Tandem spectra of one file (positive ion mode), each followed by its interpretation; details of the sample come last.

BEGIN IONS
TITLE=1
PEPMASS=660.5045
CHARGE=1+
625.4693 64 C36H65O8+ loss of H2O + NH3
483.3682 44 C28H51O6+
455.3736 35 C27H51O5+
387.2390 53 C20H35O7+
369.2276 73
327.2169 6 C18H31O5+
313.2732 30 C19H37O3+
277.1795 5 C17H25O3+
245.1381 28 C12H21O5+
239.2376 8 C16H31O+
227.1279 78 C12H19O4+
199.1324 6 C11H19O3+
189.1122 96 C9H17O4+
171.1029 14
153.0917 14 C9H13O2+
143.1067 14 C8H15O2+
137.0962 5 C9H13O+
135.1175 6 C10H15+
135.0804 8 C9H11O+
133.1013 6
125.0962 100 C8H13O+
123.1169 10 C9H15+
121.1013 9
111.0807 6 C7H11O+
109.1012 21 C8H13+
109.0653 5 C7H9O+
107.0856 25 C8H11+
97.1013 71 C7H13+
95.0856 31 C7H11+
93.0700 7 C7H9+
85.1014 10 C6H13+
85.0650 7 C5H9O+
83.0857 28 C6H11+
83.0496 5 C5H7O+
81.0700 24 C6H9+
79.0545 11 C6H7+
END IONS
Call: Best ion formula, uncertain: C36H70NO9+. Retention 11.9 min.

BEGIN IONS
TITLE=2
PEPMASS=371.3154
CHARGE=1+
198.1277 9
147.0652 100 C6H11O4+
129.0546 70 C6H9O3+
123.1165 2
111.0441 45 C6H7O2+
109.1008 4
101.0598 44 C5H9O2+
95.0855 3
83.0494 5 C5H7O+
81.0702 3
END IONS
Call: Likely Di(2-ethylhexyl) adipate, CCCCC(CC)COC(=O)CCCCC(=O)OCC(CC)CCCC (C22H42O4, [M+H]+). Class: Fatty Acyls. Estimated probability 0.86. Retention 11.9 min.
Chance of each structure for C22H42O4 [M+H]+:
  86% Di(2-ethylhexyl) adipate, CCCCC(CC)COC(=O)CCCCC(=O)OCC(CC)CCCC
  14% other

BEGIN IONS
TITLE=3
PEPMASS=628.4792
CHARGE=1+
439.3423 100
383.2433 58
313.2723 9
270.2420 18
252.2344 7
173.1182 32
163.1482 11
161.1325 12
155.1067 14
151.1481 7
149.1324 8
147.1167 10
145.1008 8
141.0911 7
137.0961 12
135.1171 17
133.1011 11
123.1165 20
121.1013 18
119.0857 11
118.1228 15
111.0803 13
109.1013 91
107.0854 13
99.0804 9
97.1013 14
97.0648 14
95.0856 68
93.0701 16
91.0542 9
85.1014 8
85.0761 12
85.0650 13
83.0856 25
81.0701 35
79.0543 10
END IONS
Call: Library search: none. Tentative formulas, best first: C35H66NO8+ (90% of fragment height). Assuming C35H66NO8+: peaks explained: 439.3423 C26H47O5+, 383.2433 C21H35O6+, 270.2420 C16H32NO2+, 173.1182 C9H17O3+, 163.1482 C12H19+, 161.1325 C12H17+, 155.1067 C9H15O2+, 151.1481 C11H19+, 149.1324 C11H17+, 147.1167 C11H15+, 145.1008 C11H13+, 141.0911 C8H13O2+, 137.0961 C9H13O+, 135.1171 C10H15+, 123.1165 C9H15+, 119.0857 C9H11+, 111.0803 C7H11O+, 109.1013 C8H13+, 107.0854 C8H11+, 99.0804 C6H11O+, 97.1013 C7H13+, 97.0648 C6H9O+, 95.0856 C7H11+, 93.0701 C7H9+, 91.0542 C7H7+, 85.1014 C6H13+, 85.0650 C5H9O+, 83.0856 C6H11+, 81.0701 C6H9+, 79.0543 C6H7+. Retention 12.0 min.

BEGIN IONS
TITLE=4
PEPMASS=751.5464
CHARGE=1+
751.5560 30 C42H75N2O9+ (precursor)
733.5377 100 C42H73N2O8+ loss of H2O
715.5240 34 C42H71N2O7+ loss of 2 H2O
453.3323 61 C25H45N2O5+
435.3223 48 C25H43N2O4+
427.3155 48
307.2265 27 C19H31O3+
289.2165 11 C19H29O2+
281.2117 59 C17H29O3+
267.1704 13 C14H23N2O3+
263.2003 29 C17H27O2+
221.1905 9 C15H25O+
207.1381 10 C13H19O2+
203.1798 18 C15H23+
193.1223 17 C12H17O2+
179.1068 9 C11H15O2+
167.1431 18 C11H19O+
167.1069 19 C10H15O2+
165.1641 22 C12H21+
165.1273 13 C11H17O+
149.1328 14 C11H17+
147.1154 19
135.1170 10 C10H15+
133.1010 10
123.1168 23 C9H15+
121.1012 16
119.0857 12 C9H11+
111.1173 9 C8H15+
111.0807 15 C7H11O+
109.1013 36 C8H13+
107.0856 11 C8H11+
97.1014 18 C7H13+
95.0856 26 C7H11+
85.0760 11 C4H9N2+
84.0809 41 C5H10N+
81.0702 17 C6H9+
END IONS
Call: Best ion formula, uncertain: C42H75N2O9+. Estimated probability 0.77. Retention 12.1 min.

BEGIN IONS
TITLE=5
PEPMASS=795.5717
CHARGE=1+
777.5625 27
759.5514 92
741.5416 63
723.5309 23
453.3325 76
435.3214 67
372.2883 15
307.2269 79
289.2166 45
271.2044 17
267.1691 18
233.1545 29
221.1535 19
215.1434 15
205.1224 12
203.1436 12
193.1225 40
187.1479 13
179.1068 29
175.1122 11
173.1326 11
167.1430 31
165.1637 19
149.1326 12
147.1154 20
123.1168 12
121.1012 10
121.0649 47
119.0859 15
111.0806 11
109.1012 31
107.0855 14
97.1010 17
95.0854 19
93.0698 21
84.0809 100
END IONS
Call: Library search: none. No confident formula. Mass differences fit H2O to 777.5625, 2 H2O to 759.5514, 3 H2O to 741.5416. Low-mass fragments fit 173.1326 C13H17+, 167.1430 C11H19O+, 165.1637 C12H21+, 149.1326 C11H17+, 123.1168 C9H15+, 121.0649 C8H9O+, 119.0859 C9H11+, 111.0806 C7H11O+, 109.1012 C8H13+, 107.0855 C8H11+, 97.1010 C7H13+, 95.0854 C7H11+, 93.0698 C7H9+, 84.0809 C5H10N+. Often a marker: 84.0809 (lysine or pipecolate immonium); isomers are possible. Retention 12.1 min.

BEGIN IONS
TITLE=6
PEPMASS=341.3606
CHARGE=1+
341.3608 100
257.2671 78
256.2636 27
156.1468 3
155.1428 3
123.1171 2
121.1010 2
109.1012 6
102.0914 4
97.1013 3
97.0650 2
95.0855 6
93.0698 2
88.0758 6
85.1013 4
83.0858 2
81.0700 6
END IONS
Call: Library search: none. No confident formula. Low-mass fragments fit 109.1012 C8H13+, 95.0855 C7H11+, 88.0758 C4H10NO+, 81.0700 C6H9+. Retention 12.2 min.

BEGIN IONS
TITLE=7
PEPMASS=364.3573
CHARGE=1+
364.3577 100 C24H46NO+ (precursor)
346.2524 2
282.2791 7 C18H36NO+ loss of C6H10
265.2530 2 C18H33O+ loss of C6H13N
247.2417 2 C18H31+
203.2016 1
191.1793 1 C14H23+
163.1480 2 C12H19+
156.1376 2 C9H18NO+
151.0965 1
149.1321 3 C11H17+
142.1235 1 C8H16NO+
135.1168 3 C10H15+
133.0856 1
128.1074 2 C7H14NO+
125.1327 2 C9H17+
125.0963 2 C8H13O+
123.1169 3 C9H15+
121.1009 2
114.0914 4 C6H12NO+
111.1169 4 C8H15+
111.0807 2 C7H11O+
109.1013 5 C8H13+
107.0854 3 C8H11+
100.1122 14 C6H14N+
100.0756 3 C5H10NO+
98.9844 3
97.1012 6 C7H13+
97.0648 3 C6H9O+
95.0855 6 C7H11+
93.0698 2 C7H9+
89.0598 3
86.0600 1 C4H8NO+
85.1014 2 C6H13+
83.0858 17 C6H11+
81.0702 5 C6H9+
END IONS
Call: C24H46NO+; most likely C24H45NO as [M+H]+. No structure assigned. Estimated probability 0.86. Retention 12.2 min.

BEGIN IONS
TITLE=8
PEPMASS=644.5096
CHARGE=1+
609.4749 36
469.3804 5
467.3740 88 C28H51O5+
455.3712 42
437.3616 15 C27H49O4+
371.2428 37 C20H35O6+
353.2322 27 C20H33O5+
313.2743 43 C19H37O3+
239.2367 13 C16H31O+
229.1442 43 C12H21O4+
199.1329 6 C11H19O3+
173.1173 29 C9H17O3+
155.1068 17 C9H15O2+
147.1162 5 C11H15+
137.1329 6 C10H17+
135.1170 9 C10H15+
125.0964 27 C8H13O+
123.1170 7 C9H15+
121.1017 8
119.0858 7 C9H11+
115.0759 5 C6H11O2+
111.0808 6 C7H11O+
110.0964 6
109.1013 100 C8H13+
107.0855 9 C8H11+
97.1012 19 C7H13+
97.0650 6 C6H9O+
96.0891 6
95.0856 44 C7H11+
93.0701 7 C7H9+
85.1013 10 C6H13+
85.0760 6
85.0649 7 C5H9O+
83.0857 18 C6H11+
81.0701 30 C6H9+
79.0545 7 C6H7+
END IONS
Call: Best ion formula, uncertain: C36H70NO8+. Retention 12.3 min.

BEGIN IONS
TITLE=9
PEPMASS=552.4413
552.4477 35 C36H58NO3+ (precursor)
534.4317 51 C36H56NO2+ loss of H2O
506.4361 100 C35H56NO+ loss of CH2O2
492.4225 3
478.3693 7 C32H48NO2+ loss of C4H10O
436.3585 3
429.0878 3
373.0812 4
371.1026 6
359.0309 6
355.0701 25
303.0205 3
299.0619 17
298.2173 2
285.0102 14
254.2117 2
239.1486 4
239.0957 8
227.0236 3
225.0433 12
223.0642 12
133.0862 3
123.1169 2
109.1011 5 C8H13+
107.0855 3
95.0857 5 C7H11+
91.0577 18
89.0599 4
83.0858 2
81.0701 2
END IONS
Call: Best ion formula, uncertain: C36H58NO3+. Estimated probability 0.87. Retention 12.4 min.

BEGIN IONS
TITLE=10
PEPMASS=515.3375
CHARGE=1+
515.3373 100 C32H43N4O2+ (precursor)
505.0204 2
497.3262 6
355.9814 1
329.7427 1
260.2378 2 C18H30N+
254.0925 5 C14H12N3O2+
227.0809 2
226.0614 2 C12H8N3O2+
181.0493 2
148.1121 3 C10H14N+
148.0756 3 C9H10NO+
135.1174 2 C10H15+
134.0964 15 C9H12N+
133.0758 3 C8H9N2+
123.0803 6
123.0416 3
121.0887 21
120.0810 38 C8H10N+
119.0857 3 C9H11+
109.1011 2 C8H13+
106.0652 9 C7H8N+
105.0699 9 C8H9+
97.1012 1
95.0855 3 C7H11+
94.0652 2 C6H8N+
93.0701 2 C7H9+
91.0546 3 C7H7+
85.1012 2 C6H13+
81.0700 3 C6H9+
77.1022 1
END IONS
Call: Tentatively CCCCCCCCCCCCc1ccc(NN=c2c(=O)ccc(=NNc3ccc(C)cc3C)c2=O)cc1 or a related isomer (C32H42N4O2, [M+H]+). Estimated probability 0.51. Retention 12.6 min.

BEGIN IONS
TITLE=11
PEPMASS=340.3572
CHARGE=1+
340.3567 20 C22H46NO+ (precursor)
284.2950 100 C18H38NO+ loss of C4H8
186.2219 2
155.1433 12 C10H19O+
102.0916 2
88.0757 4 C4H10NO+
END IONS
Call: Tentatively N-butyloctadecanamide, CCCCCCCCCCCCCCCCCC(=O)NCCCC or a related isomer (C22H45NO, [M+H]+). Estimated probability 0.50. Retention 12.7 min.
Chance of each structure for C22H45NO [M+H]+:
  12% N-butyloctadecanamide, CCCCCCCCCCCCCCCCCC(=O)NCCCC
  88% other

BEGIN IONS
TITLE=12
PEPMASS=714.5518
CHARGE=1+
696.5368 3
534.4882 14 C34H64NO3+
518.4915 5
516.4783 25 C34H62NO2+
504.4771 3
368.3166 2
280.2645 6 C18H34NO+
276.2689 32 C19H34N+
272.2582 6 C16H34NO2+
262.2532 100 C18H32N+
259.2427 5 C19H31+
258.2433 3
250.2524 7 C17H32N+
245.2267 7 C18H29+
233.2256 2
147.1170 4
135.1169 3
133.1009 6
123.1169 4
121.1010 7
119.0855 5 C9H11+
111.1169 3
109.1012 6 C8H13+
108.0813 2
107.0855 6 C8H11+
105.0701 4 C8H9+
97.1014 4 C7H13+
97.0650 2
96.0810 5 C6H10N+
95.0857 7 C7H11+
94.0652 6 C6H8N+
93.0700 6 C7H9+
91.0544 3
83.0857 5 C6H11+
81.0702 8 C6H9+
79.0544 5 C6H7+
END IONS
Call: Tentatively the lipid HexCer 34:2;O3 (C40H75NO9, [M+H]+). Estimated probability 0.61. Retention 12.8 min.

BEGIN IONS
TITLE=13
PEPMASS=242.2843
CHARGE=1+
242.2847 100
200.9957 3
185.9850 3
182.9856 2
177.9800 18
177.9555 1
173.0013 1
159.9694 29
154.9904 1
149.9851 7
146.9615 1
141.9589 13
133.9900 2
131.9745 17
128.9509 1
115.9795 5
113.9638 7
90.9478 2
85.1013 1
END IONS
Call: Best ion formula, uncertain: C16H36N+. This spectrum alone may not be enough to confirm it. Retention 13.2 min.

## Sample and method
Source given for the study: environmental samples
Acquired on: Q Exactive
Sample: material: aerosol filter extract
Project: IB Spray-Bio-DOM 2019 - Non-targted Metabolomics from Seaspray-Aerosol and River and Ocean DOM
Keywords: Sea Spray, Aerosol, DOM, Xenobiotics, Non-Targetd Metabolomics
